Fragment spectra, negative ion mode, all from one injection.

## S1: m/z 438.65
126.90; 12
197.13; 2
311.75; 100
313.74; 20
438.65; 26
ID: Likely inorganic or metal-containing ion. This scan alone may not settle the call. It comes off at 0.8 min.

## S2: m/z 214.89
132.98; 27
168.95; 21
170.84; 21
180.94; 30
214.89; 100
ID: Likely inorganic or metal-containing ion. This scan alone may not settle the call. It comes off at 0.8 min.

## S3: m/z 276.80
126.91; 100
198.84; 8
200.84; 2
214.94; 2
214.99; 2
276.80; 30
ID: Likely inorganic or metal-containing ion. This scan alone may not settle the call. It comes off at 0.8 min.

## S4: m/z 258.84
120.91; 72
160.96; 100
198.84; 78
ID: Likely inorganic or metal-containing ion. This scan alone may not settle the call. It comes off at 0.9 min.

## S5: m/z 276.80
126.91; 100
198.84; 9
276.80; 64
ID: Likely inorganic or metal-containing ion. This scan alone may not settle the call. It comes off at 0.9 min.

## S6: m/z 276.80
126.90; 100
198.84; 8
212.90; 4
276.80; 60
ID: Likely inorganic or metal-containing ion. This scan alone may not settle the call. It comes off at 1.0 min.

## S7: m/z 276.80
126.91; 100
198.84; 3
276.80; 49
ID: Likely inorganic or metal-containing ion. This scan alone may not settle the call. It comes off at 1.0 min.

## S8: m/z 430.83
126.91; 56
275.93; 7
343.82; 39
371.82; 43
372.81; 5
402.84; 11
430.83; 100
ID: Likely inorganic or metal-containing ion. This scan alone may not settle the call. It comes off at 5.0 min.

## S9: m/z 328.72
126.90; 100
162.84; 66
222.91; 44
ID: Likely inorganic or metal-containing ion. This scan alone may not settle the call. It comes off at 5.0 min.

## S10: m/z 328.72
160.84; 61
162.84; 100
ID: Likely inorganic or metal-containing ion. This scan alone may not settle the call. It comes off at 5.1 min.

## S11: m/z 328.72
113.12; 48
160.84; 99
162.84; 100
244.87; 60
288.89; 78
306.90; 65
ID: Likely inorganic or metal-containing ion. This scan alone may not settle the call. It comes off at 5.1 min.

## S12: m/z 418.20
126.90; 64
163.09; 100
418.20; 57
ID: Ion C22H24N7O2-, likely [M-H]- of C22H25N7O2; structure open. This scan alone may not settle the call. It comes off at 5.3 min.
Candidates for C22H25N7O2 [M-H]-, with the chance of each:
Cn1cc(-c2[nH]c3cc(NC(=O)C(N)C4CCCCC4)cc4c3c2C=NNC4=O)cn1: 28%
something else: 72%

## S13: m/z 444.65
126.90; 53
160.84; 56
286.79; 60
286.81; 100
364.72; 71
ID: Likely inorganic or metal-containing ion. This scan alone may not settle the call. It comes off at 5.4 min.

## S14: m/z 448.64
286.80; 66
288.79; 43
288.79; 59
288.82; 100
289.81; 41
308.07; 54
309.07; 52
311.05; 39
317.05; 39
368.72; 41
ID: Likely inorganic or metal-containing ion. This scan alone may not settle the call. It comes off at 5.4 min.

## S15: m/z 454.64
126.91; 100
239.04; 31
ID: Likely inorganic or metal-containing ion. This scan alone may not settle the call. It comes off at 5.4 min.

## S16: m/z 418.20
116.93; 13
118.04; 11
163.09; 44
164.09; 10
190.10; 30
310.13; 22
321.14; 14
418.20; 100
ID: Tentative composition C22H24N7O2-. This scan alone may not settle the call. It comes off at 5.4 min.
Candidates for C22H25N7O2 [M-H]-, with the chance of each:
Cn1cc(-c2[nH]c3cc(NC(=O)C(N)C4CCCCC4)cc4c3c2C=NNC4=O)cn1: 24%
Cc1n[nH]c(C)c1Cc1c(C(=O)N2CCC(c3ccnc4ccnn34)CC2)noc1C: 3%
something else: 73%

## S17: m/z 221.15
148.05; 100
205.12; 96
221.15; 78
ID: Composition C14H21O2-; not identified further. This scan alone may not settle the call. It comes off at 5.5 min.

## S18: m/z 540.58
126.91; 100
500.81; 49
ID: Likely inorganic or metal-containing ion. This scan alone may not settle the call. It comes off at 5.8 min.

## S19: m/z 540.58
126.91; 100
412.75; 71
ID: Likely inorganic or metal-containing ion. This scan alone may not settle the call. It comes off at 5.8 min.

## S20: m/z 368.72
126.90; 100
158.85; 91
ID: Likely inorganic or metal-containing ion. This scan alone may not settle the call. It comes off at 6.0 min.

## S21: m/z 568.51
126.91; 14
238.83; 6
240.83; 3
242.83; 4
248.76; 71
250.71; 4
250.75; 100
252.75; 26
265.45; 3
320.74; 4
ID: Likely inorganic or metal-containing ion. This scan alone may not settle the call. It comes off at 6.2 min.

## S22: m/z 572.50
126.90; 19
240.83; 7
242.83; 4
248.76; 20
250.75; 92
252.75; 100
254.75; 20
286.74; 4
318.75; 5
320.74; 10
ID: Likely inorganic or metal-containing ion. This scan alone may not settle the call. It comes off at 6.2 min.

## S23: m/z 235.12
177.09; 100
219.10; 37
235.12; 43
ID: Tentative composition C11H15N4O2-. This scan alone may not settle the call. It comes off at 6.3 min.

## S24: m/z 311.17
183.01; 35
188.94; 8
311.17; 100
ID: Composition C17H27O3S-; not identified further. This scan alone may not settle the call. It comes off at 6.9 min.

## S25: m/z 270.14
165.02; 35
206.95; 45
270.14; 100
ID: Likely multiply charged ion. Another ion of the same compound would help confirm this. It comes off at 7.0 min.

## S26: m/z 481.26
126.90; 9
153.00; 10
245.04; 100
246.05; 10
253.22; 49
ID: Probably LPG 16:1, C22H43O9P, as [M-H]-. This scan alone may not settle the call. It comes off at 7.0 min.

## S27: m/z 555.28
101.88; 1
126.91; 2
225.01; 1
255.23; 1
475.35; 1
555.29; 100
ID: Tentative composition C25H47O11S-. This scan alone may not settle the call. It comes off at 7.0 min.

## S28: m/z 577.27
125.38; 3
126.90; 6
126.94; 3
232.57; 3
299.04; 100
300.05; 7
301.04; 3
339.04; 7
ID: A weak lead: SQMG 16:0, C25H48O11S, [M+Na-2H]-. Another ion of the same compound would help confirm this. It comes off at 7.0 min.

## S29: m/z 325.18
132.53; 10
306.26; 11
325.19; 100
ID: Composition C18H29O3S-; not identified further. This scan alone may not settle the call. It comes off at 7.2 min.

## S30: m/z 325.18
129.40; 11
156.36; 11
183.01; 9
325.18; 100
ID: Composition C18H29O3S-; not identified further. This scan alone may not settle the call. It comes off at 7.2 min.

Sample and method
Species: Asparagopsis taxiformis
MS platform: Bruker timsTOF
Sample: sampling year: 2023; time: Winter; extract: crude extract; material: gametophyte thalli; fractiontype: Crude; site: Shikmona
Dataset: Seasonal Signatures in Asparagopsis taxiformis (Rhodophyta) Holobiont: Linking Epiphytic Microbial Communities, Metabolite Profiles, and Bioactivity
